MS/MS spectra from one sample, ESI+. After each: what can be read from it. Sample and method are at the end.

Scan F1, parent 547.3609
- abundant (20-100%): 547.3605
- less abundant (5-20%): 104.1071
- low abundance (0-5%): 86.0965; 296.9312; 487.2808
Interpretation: Ion formula C30H52NaO7+; adduct and structure open. This ion alone may not settle the call. It comes off at 7.8 min.

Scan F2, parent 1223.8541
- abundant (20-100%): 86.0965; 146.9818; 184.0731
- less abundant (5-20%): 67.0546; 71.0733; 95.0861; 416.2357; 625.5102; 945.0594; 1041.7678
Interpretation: By mass alone: 95.0861 C7H11+, 86.0965 C5H12N+, 67.0546 C5H7+. It comes off at 7.8 min.

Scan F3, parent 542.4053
- abundant (20-100%): 67.0546 [C5H7+]; 81.0701 [C6H9+]; 89.0597; 91.0542 [C7H7+]; 99.0440 [C5H7O2+]; 119.0855 [C9H11+]; 133.0859; 203.1797 [C15H23+]; 269.2263 [C20H29+]; 331.2631
Interpretation: Likely formula C30H52O7 ([M+NH4]+, ion C30H56NO7+). Likely class: Fatty Acyls. It comes off at 7.8 min.

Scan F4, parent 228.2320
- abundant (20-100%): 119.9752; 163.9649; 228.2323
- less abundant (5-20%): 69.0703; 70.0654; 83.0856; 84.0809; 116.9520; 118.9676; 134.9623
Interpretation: Likely formula C14H29NO ([M+H]+, ion C14H30NO+). It comes off at 7.8 min.

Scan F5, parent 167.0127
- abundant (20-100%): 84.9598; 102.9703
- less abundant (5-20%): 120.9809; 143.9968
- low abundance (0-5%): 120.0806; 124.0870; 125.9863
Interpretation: Likely inorganic or metal-containing ion. It comes off at 7.9 min.

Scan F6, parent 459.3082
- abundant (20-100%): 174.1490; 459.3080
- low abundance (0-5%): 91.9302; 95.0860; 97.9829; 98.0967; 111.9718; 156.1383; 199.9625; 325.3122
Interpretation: By mass alone: 174.1490 C9H20NO2+, 156.1383 C9H18NO+, 98.0967 C6H12N+, 95.0860 C7H11+. It comes off at 7.9 min.

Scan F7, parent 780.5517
- abundant (20-100%): 86.0965 [C5H12N+]; 146.9818 [C2H5NaO4P+]
- less abundant (5-20%): 57.0703 [C4H9+]; 67.0546 [C5H7+]; 81.0700 [C6H9+]; 95.0855 [C7H11+]; 184.0733; 575.5040 [C37H67O4+]; 597.4857; 721.4781 [C39H71NaO8P+ (C3H9N lost)]
Interpretation: Likely formula C42H80NO8P ([M+Na]+, ion C42H80NNaO8P+). Likely class: Glycerophospholipids. It comes off at 7.9 min.

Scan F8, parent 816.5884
- abundant (20-100%): 86.0965 [C5H12N+]; 146.9817; 184.0733 [C5H15NO4P+]
- less abundant (5-20%): 57.0704 [C4H9+]; 69.0702 [C5H9+]; 71.0858 [C5H11+]; 83.0856 [C6H11+]; 85.1012 [C6H13+]; 97.1013 [C7H13+]; 757.5142 [C45H74O7P+ (C3H9N lost)]
Interpretation: Best ion formula, uncertain: C48H83NO7P+. This ion alone may not settle the call. It comes off at 7.9 min.

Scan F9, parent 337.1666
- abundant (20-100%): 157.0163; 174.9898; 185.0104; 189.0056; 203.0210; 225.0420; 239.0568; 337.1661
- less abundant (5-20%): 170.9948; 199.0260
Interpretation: Likely metal adduct ion. It comes off at 7.9 min.

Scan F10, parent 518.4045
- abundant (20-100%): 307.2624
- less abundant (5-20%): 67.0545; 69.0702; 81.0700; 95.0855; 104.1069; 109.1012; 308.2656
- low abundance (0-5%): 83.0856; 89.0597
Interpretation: Likely formula C28H52O7 ([M+NH4]+, ion C28H56NO7+). Much of the strong signal is not assigned to this ion. It comes off at 7.9 min.

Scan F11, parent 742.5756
- abundant (20-100%): 57.0703 [C4H9+]; 71.0857 [C5H11+]; 86.0965 [C5H12N+]; 146.9815 [C2H5NaO4P+]; 184.0734
- less abundant (5-20%): 57.0340 [C3H5O+]; 85.1012 [C6H13+]; 558.4885; 559.4884; 683.4985 [C37H73NaO7P+ (C3H9N lost)]
Interpretation: Best ion formula, uncertain: C40H82NNaO7P+. It comes off at 7.9 min.

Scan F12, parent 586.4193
- abundant (20-100%): 104.1070 [C5H14NO+]; 527.3470 [C27H53NaO6P+ (C3H9N lost)]
- less abundant (5-20%): 86.0964 [C5H12N+]; 146.9821 [C2H5NaO4P+]; 528.3507; 586.4229 [C30H62NNaO6P+ precursor]
Interpretation: Likely the lipid LPC O-22:1 (C30H62NO6P, [M+Na]+). It comes off at 7.9 min.

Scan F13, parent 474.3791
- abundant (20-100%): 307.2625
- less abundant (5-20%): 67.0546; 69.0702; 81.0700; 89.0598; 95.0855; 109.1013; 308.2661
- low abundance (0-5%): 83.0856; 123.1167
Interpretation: Likely formula C26H48O6 ([M+NH4]+, ion C26H52NO6+). Much of the strong signal is not assigned to this ion. It comes off at 7.9 min.

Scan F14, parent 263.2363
- abundant (20-100%): 67.0546 [C5H7+ (C13H24O lost)]; 81.0700 [C6H9+ (C12H22O lost)]; 95.0856 [C7H11+ (C11H20O lost)]; 109.1011 [C8H13+ (C10H18O lost)]; 121.1011 [C9H13+ (C9H18O lost)]; 161.1326 [C12H17+ (C6H14O lost)]; 245.2258 [C18H29+ (H2O lost)]; 263.2368 [C18H31O+ precursor]
- less abundant (5-20%): 93.0697 [C7H9+ (C11H22O lost)]; 133.1012 [C10H13+ (C8H18O lost)]
Interpretation: Ion formula C18H31O+; adduct and structure open. Likely class: Fatty Acyls. It comes off at 7.9 min.

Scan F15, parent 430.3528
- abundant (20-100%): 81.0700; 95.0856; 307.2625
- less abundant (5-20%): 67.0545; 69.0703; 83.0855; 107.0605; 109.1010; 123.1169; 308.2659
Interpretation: Ion formula C24H48NO5+; adduct and structure open. Much of the strong signal is not assigned to this ion. It comes off at 8.0 min.
